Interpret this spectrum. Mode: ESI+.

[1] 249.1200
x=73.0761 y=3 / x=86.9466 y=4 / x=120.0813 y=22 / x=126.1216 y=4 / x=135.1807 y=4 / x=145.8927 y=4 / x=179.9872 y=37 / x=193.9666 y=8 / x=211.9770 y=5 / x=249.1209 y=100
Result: Fragments with one fitting formula: 120.0813 C8H10N+, 73.0761 C3H9N2+. Possible markers: 120.0813 (phenylalanine immonium). Retention time: 8.0 min.

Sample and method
Organism or sample type: Streptomyces coelicolor
MS platform: Diones UltiMate 3000
Preparation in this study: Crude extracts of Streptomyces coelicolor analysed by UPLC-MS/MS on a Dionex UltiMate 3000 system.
Data set: Streptomyces data August 2019
